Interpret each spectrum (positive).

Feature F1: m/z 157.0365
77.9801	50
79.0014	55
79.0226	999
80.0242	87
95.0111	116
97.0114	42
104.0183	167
Best ion formula, uncertain: C4H13O2S2+. This scan alone may not settle the call. Observed at 0.8 min.
Peaks:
  79.0226 C2H7OS+ loss of C2H6OS

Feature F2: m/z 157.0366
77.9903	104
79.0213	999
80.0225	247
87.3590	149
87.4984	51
Best ion formula, uncertain: C4H13O2S2+. This scan alone may not settle the call. Observed at 1.1 min.
Peaks:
  79.0213 C2H7OS+ loss of C2H6OS

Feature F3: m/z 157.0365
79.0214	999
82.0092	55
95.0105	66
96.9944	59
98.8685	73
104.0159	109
Best ion formula, uncertain: C4H13O2S2+. This scan alone may not settle the call. Observed at 1.9 min.
Peaks:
  79.0214 C2H7OS+ loss of C2H6OS

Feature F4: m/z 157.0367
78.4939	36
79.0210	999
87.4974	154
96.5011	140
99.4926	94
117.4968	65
Best ion formula, uncertain: C4H13O2S2+. This scan alone may not settle the call. Observed at 2.0 min.
Peaks:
  79.0210 C2H7OS+ loss of C2H6OS

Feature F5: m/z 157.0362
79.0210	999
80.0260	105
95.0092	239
Composition C4H13O2S2+; not identified further. Observed at 2.1 min.
Peaks:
  79.0210 C2H7OS+ loss of C2H6OS

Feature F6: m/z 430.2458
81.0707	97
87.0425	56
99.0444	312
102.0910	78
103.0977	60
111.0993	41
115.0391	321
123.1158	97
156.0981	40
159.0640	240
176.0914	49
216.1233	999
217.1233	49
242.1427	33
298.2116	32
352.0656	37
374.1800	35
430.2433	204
[M+H]+ of C21H35NO8, probably COC(=O)CCC(=O)OCCN1C(C)(C)CC(OC(=O)CCC(=O)OC)CC1(C)C. Observed at 2.2 min.
Ranked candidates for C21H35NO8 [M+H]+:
  COC(=O)CCC(=O)OCCN1C(C)(C)CC(OC(=O)CCC(=O)OC)CC1(C)C, p=0.76
  other, p=0.24
Peaks:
  430.2433 C21H36NO8+ precursor
  217.1233 C14H17O2+
  216.1233 C10H18NO4+
  176.0914 C7H14NO4+
  159.0640 C7H11O4+ (piece *CCOC(=O)CCC(=O)OC)
  123.1158 C9H15+
  115.0391 C5H7O3+ (piece *C(=O)CCC(=O)OC)
  102.0910 C5H12NO+
  99.0444 C5H7O2+
  87.0425 C4H7O2+ (piece *CCC(=O)OC)
  81.0707 C6H9+

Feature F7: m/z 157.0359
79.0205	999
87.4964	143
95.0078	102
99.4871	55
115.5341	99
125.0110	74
Best ion formula, uncertain: C4H13O2S2+. This scan alone may not settle the call. Observed at 2.3 min.
Peaks:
  79.0205 C2H7OS+ loss of C2H6OS

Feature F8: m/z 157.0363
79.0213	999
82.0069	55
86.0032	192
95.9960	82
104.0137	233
Best ion formula, uncertain: C4H13O2S2+. This scan alone may not settle the call. Observed at 2.4 min.
Peaks:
  79.0213 C2H7OS+ loss of C2H6OS

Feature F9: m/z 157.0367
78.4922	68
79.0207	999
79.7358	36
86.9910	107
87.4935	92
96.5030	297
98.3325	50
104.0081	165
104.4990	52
Best ion formula, uncertain: C4H13O2S2+. This scan alone may not settle the call. Observed at 2.4 min.
Peaks:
  79.0207 C2H7OS+ loss of C2H6OS

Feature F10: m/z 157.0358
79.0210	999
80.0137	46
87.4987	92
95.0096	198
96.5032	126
Best ion formula, uncertain: C4H13O2S2+. This scan alone may not settle the call. Observed at 2.6 min.
Peaks:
  79.0210 C2H7OS+ loss of C2H6OS

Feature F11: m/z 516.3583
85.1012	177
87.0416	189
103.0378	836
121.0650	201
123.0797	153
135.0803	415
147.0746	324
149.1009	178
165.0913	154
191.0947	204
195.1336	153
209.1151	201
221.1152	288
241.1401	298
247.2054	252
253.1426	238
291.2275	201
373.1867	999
Best ion formula, uncertain: C27H50NO8+. This scan alone may not settle the call. Observed at 4.1 min.
Peaks:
  373.1867 C18H29O8+
  253.1426 C14H21O4+
  247.2054 C17H27O+
  221.1152 C13H17O3+
  209.1151 C12H17O3+
  165.0913 C10H13O2+
  135.0803 C9H11O+
  123.0797 C8H11O+
  121.0650 C8H9O+
  103.0378 C4H7O3+
  85.1012 C6H13+

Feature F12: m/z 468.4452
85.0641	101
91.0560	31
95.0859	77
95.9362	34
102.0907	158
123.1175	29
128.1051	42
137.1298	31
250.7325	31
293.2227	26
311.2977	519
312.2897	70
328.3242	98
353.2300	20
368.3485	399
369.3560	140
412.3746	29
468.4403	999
Tentatively CCCCCCCCCCCCCCCCCC(=O)OCCN1C(C)(C)CC(O)CC1(C)C or a related isomer (C29H57NO3, [M+H]+). Observed at 4.4 min.
Ranked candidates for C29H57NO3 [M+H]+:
  CCCCCCCCCCCCCCCCCC(=O)OCCN1C(C)(C)CC(O)CC1(C)C, p=0.68
  other, p=0.32
Peaks:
  468.4403 C29H58NO3+ precursor
  412.3746 C25H50NO3+ loss of C4H8
  369.3560 C27H45+ loss of C2H13NO3
  368.3485 C23H46NO2+
  328.3242 C20H42NO2+
  312.2897 C19H38NO2+
  311.2977 C20H39O2+
  128.1051 C7H14NO+
  123.1175 C9H15+
  102.0907 C5H12NO+
  95.0859 C7H11+
  91.0560 C7H7+
  85.0641 C5H9O+

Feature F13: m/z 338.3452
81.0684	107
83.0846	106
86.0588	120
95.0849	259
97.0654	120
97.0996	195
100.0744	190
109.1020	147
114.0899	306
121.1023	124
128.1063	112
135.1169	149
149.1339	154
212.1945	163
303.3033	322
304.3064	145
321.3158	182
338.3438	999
Ion C22H44NO+, likely [M+H]+ of C22H43NO; structure open. This scan alone may not settle the call. Observed at 5.3 min.
Peaks:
  338.3438 C22H44NO+ precursor
  321.3158 C22H41O+ loss of NH3
  303.3033 C22H39+ loss of H2O + NH3
  149.1339 C11H17+
  135.1169 C10H15+
  128.1063 C7H14NO+
  121.1023 C9H13+
  114.0899 C6H12NO+
  109.1020 C8H13+
  100.0744 C5H10NO+
  97.0996 C7H13+
  97.0654 C6H9O+
  95.0849 C7H11+
  86.0588 C4H8NO+
  83.0846 C6H11+
  81.0684 C6H9+

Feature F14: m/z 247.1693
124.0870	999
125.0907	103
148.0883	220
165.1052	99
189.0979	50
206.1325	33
Best ion formula, uncertain: C12H19N6+. This scan alone may not settle the call. Observed at 7.8 min.
Peaks:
  148.0883 C8H10N3+ loss of C4H9N3
  124.0870 C6H10N3+

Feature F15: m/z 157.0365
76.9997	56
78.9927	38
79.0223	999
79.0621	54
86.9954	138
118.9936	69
Composition C4H13O2S2+; not identified further. This scan alone may not settle the call. Observed at 8.2 min.
Peaks:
  79.0223 C2H7OS+ loss of C2H6OS

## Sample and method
Mass spectrometer: Maxis II HD Bruker q-TOF
Study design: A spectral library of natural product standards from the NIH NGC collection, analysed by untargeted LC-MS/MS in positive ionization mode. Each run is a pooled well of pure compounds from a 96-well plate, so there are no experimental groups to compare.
Run type: standard
Data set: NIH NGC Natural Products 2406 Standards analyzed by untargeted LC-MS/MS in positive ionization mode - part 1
Tags: Natural Products, NIH, Standards, Spectral libraries, Pure compounds
